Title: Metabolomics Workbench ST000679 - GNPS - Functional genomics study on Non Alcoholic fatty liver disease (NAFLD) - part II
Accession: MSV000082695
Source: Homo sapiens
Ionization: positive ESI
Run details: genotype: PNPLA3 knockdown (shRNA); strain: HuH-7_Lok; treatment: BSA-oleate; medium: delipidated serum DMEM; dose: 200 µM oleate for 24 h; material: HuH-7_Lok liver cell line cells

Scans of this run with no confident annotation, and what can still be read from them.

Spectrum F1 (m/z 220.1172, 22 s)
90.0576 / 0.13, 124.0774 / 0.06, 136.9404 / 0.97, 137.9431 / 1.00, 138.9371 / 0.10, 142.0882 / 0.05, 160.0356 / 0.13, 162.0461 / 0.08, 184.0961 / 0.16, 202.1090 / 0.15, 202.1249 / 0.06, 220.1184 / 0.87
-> Ion formula C9H18NO5+; adduct and structure open. Much of the strong signal is not assigned to this ion.

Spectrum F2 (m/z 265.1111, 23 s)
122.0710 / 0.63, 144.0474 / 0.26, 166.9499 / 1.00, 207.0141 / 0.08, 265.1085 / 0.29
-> Ion formula C12H17N4OS+; adduct and structure open.

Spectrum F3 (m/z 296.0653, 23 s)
86.0967 / 0.03 <C5H12N+>, 104.1068 / 0.15 <C5H14NO+ choline>, 112.8957 / 0.02, 114.8932 / 0.04, 149.0230 / 0.04, 197.9757 / 0.03, 222.0137 / 0.04, 235.9657 / 0.01, 236.9918 / 0.26 <C5H11KO6P+ from *CCOP(=O)([O-])OCC(O)CO>, 237.9890 / 0.02 <C4H10KNO6P+>, 296.0663 / 1.00 <C8H20KNO6P+ precursor>
-> Likely Glycero-3-phosphocholine, C[N+](C)(C)CCOP(=O)([O-])OCC(O)CO (C8H20NO6P, [M+K]+). Class: Glycerophospholipids. A better scan would help confirm this.
Chance of each structure for C8H20NO6P [M+K]+: Glycero-3-phosphocholine, C[N+](C)(C)CCOP(=O)([O-])OCC(O)CO, p=0.84; other, p=0.16

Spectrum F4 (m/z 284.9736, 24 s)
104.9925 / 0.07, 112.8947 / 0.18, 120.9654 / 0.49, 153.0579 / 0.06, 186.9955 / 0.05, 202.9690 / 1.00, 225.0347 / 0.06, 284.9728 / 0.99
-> Likely inorganic or metal-containing ion.

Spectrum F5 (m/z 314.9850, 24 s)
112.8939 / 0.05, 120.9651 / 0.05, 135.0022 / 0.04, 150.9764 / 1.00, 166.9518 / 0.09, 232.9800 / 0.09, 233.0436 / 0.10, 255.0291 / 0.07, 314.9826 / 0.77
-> Likely inorganic or metal-containing ion.

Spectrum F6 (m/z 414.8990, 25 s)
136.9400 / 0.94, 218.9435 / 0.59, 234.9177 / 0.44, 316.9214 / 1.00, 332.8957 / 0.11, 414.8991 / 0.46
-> Likely inorganic or metal-containing ion.

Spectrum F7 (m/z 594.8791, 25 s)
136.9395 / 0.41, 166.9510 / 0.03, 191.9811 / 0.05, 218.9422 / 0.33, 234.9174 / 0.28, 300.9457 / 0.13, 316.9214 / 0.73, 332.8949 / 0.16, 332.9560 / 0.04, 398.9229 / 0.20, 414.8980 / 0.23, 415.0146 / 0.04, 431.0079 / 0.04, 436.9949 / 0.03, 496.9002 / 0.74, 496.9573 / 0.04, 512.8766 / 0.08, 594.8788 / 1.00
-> Likely inorganic or metal-containing ion.

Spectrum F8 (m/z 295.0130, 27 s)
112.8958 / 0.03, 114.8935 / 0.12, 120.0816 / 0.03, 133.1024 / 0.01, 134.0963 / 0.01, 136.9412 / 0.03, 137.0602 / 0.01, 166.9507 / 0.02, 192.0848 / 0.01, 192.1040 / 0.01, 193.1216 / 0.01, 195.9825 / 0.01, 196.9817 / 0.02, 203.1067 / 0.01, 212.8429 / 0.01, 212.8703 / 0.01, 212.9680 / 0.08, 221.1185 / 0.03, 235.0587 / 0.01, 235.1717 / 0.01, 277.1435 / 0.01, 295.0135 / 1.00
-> Likely inorganic or metal-containing ion. A better scan would help confirm this.

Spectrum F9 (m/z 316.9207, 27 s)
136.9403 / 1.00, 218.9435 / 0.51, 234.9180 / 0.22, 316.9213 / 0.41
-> Reads as salt cluster ion (C4H9O8PNaK2+).

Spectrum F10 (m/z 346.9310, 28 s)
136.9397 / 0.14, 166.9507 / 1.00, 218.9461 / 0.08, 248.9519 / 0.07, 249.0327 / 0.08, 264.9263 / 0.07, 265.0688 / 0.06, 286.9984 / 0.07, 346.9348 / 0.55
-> Likely inorganic or metal-containing ion.

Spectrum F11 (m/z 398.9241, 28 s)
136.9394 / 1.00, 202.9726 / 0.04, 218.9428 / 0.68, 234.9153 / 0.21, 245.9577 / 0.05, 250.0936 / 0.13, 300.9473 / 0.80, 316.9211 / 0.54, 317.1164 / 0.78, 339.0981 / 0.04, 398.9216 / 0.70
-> Likely inorganic or metal-containing ion.

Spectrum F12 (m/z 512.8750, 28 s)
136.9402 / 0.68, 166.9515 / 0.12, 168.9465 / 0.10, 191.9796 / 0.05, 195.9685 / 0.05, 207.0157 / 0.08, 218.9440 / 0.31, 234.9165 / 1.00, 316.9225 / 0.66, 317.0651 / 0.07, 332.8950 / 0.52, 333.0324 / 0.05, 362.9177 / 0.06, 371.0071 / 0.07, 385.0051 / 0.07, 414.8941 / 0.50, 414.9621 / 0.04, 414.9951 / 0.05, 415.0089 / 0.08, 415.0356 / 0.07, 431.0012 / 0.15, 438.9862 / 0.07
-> Likely inorganic or metal-containing ion.

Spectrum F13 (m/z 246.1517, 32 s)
55.0565 / 0.02, 58.9962 / 0.03, 67.0559 / 0.02, 69.0725 / 0.02, 81.0696 / 0.03 <C6H9+>, 86.9906 / 0.02 <C3H3OS+>, 87.0265 / 0.03 <C4H7S+>, 116.0518 / 0.01, 142.1578 / 0.11, 147.1188 / 0.02, 183.1200 / 0.02 <C11H19S+>, 200.1462 / 0.10 <C11H22NS+>, 211.1684 / 0.02, 229.1247 / 0.32 <C12H21O2S+>, 229.1760 / 0.01, 246.1519 / 1.00 <C12H24NO2S+ precursor>
-> Tentatively 2-octyl-1,3-thiazolidine-4-carboxylic acid, CCCCCCCCC1NC(C(=O)O)CS1 (C12H23NO2S, [M+H]+). A better scan would help confirm this.
Chance of each structure for C12H23NO2S [M+H]+: 2-octyl-1,3-thiazolidine-4-carboxylic acid, CCCCCCCCC1NC(C(=O)O)CS1, p=0.60; other, p=0.40

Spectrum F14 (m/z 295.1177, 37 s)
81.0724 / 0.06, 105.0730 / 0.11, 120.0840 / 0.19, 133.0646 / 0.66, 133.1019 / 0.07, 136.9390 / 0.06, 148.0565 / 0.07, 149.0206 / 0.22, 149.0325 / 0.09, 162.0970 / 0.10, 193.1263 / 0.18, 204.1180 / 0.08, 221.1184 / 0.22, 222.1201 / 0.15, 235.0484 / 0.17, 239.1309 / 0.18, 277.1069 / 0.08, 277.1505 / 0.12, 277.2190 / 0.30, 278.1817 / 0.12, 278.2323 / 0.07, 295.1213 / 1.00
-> Losses from the precursor: H2O to 277.1069, C2H2O3 to 221.1184, C6H10O5 to 133.0646. By mass alone: 133.1019 C10H13+.

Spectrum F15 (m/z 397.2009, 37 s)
119.0849 / 0.48 <C9H11+>, 133.0678 / 0.05, 181.0914 / 0.04, 380.1528 / 0.03, 380.2977 / 0.02, 380.3198 / 0.02, 397.2036 / 1.00 <C24H29O5+ precursor>
-> Ion formula C24H29O5+; adduct and structure open. A better scan would help confirm this.
Chance of each structure for C24H30O6 [M+H-H2O]+: Dimethyldibenzylidene sorbitol, Cc1ccc(C2OC3COC(c4ccc(C)c(C)c4)OC3C(C(O)CO)O2)cc1C, p=0.17; Cc1ccc(C)c(C2OC3COC(c4cc(C)ccc4C)OC3C(C(O)CO)O2)c1, p=0.06; other, p=0.77

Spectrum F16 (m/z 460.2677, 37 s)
119.0851 / 0.39 <C9H11+>, 135.0796 / 0.11 <C9H11O+>, 281.1388 / 0.07 <C15H21O5+>, 415.2104 / 0.56 <C24H31O6+>, 443.2074 / 0.11, 460.2684 / 1.00 <C26H38NO6+ precursor>
-> Ion formula probably C26H38NO6+.

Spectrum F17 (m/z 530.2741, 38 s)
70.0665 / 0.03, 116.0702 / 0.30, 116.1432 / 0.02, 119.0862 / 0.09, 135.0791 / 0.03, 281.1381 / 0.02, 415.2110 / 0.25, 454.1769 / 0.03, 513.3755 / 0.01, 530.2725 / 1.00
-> Tentative formulas, best first: C29H40NO8+, score 0.37. By mass alone: 119.0862 C9H11+, 116.1432 C7H18N+, 116.0702 C5H10NO2+.

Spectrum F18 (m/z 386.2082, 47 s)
83.0508 / 0.06, 175.0142 / 0.05, 257.0576 / 0.09 <C11H14O5P+>, 313.1195 / 0.92 <C15H22O5P+>, 369.1828 / 1.00 <C19H30O5P+>, 386.2075 / 0.24 <C19H33NO5P+ precursor>
-> Ion formula probably C19H33NO5P+.

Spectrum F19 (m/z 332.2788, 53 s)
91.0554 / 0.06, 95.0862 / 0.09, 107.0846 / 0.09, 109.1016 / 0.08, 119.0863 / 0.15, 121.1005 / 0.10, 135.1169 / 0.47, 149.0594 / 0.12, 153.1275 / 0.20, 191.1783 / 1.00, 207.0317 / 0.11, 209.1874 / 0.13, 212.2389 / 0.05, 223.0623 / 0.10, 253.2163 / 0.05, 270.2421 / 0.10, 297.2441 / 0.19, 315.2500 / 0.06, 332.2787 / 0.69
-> C18H38NO4+; most likely C18H34O4 as [M+NH4]+. No structure assigned.

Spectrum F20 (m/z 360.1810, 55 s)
105.0339 / 0.18 <C7H5O+>, 163.0752 / 1.00 <C10H11O2+>, 343.1508 / 0.24, 360.1821 / 0.08 <C20H26NO5+ precursor>
-> Tentatively Di(propylene glycol) dibenzoate, CC(COCC(C)OC(=O)c1ccccc1)OC(=O)c1ccccc1 or a related isomer (C20H22O5, [M+NH4]+).
Chance of each structure for C20H22O5 [M+NH4]+: Di(propylene glycol) dibenzoate, CC(COCC(C)OC(=O)c1ccccc1)OC(=O)c1ccccc1, p=0.40; 3-(3-benzoyloxypropoxy)propyl benzoate, O=C(OCCCOCCCOC(=O)c1ccccc1)c1ccccc1, p=0.08; 2-(2-benzoyloxypropoxy)propyl benzoate, CC(COC(=O)c1ccccc1)OCC(C)OC(=O)c1ccccc1, p=0.04; 2-(1-benzoyloxypropan-2-yloxy)propyl benzoate, CC(COC(=O)c1ccccc1)OC(C)COC(=O)c1ccccc1, p=0.03; other, p=0.45

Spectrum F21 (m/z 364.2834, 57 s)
88.1130 / 0.64 <C5H14N+>, 91.0549 / 0.09 <C7H7+>, 149.0201 / 0.10, 152.0572 / 0.10, 181.1018 / 0.03 <C14H13+>, 197.1921 / 0.05, 229.1443 / 0.03, 237.2242 / 0.04, 239.0522 / 0.03, 303.9951 / 0.03, 304.2627 / 0.03 <C20H34NO+>, 311.2598 / 0.03 <C19H35O3+>, 322.9898 / 0.04, 329.2116 / 0.03, 329.2557 / 0.08, 346.2196 / 0.03, 346.2760 / 0.06 <C22H36NO2+>, 347.1129 / 0.12, 347.1474 / 0.04, 347.2460 / 0.10, 347.2784 / 0.11, 364.2867 / 1.00 <C22H38NO3+ precursor>
-> Ion formula probably C22H38NO3+.
Chance of each structure for C22H37NO3 [M+H]+: HPA-12, CCCCCCCCCCCC(O)=NC(CO)CC(O)c1ccccc1, p=0.14; other, p=0.86

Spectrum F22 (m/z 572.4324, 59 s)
89.0598 / 0.02 <C4H9O2+>, 119.0862 / 0.01 <C9H11+>, 133.0855 / 0.03 <C6H13O3+>, 177.1101 / 0.02, 205.0844 / 0.01, 221.1177 / 0.02 <C13H17O3+>, 221.1385 / 0.01 <C10H21O5+>, 229.2173 / 0.01 <C14H29O2+>, 252.1052 / 0.01, 264.1020 / 0.01, 265.1749 / 0.01, 273.2433 / 0.01 <C16H33O3+>, 279.1594 / 0.02 <C16H23O4+>, 294.2068 / 0.02 <C17H28NO3+>, 380.1532 / 0.01, 415.2541 / 0.06 <C18H39O10+>, 514.2274 / 0.09, 554.4385 / 0.01, 555.3423 / 0.01, 555.4099 / 0.13 <C28H59O10+>, 570.5947 / 0.01, 572.4360 / 1.00 <C28H62NO10+ precursor>
-> Ion formula probably C28H62NO10+. This spectrum alone may not be enough to confirm it.
Chance of each structure for C28H58O10 [M+NH4]+: CCCCCCCCCCOCCOCCOCCOCCOCCOCCOCCOCCOCCO, p=0.22; other, p=0.78
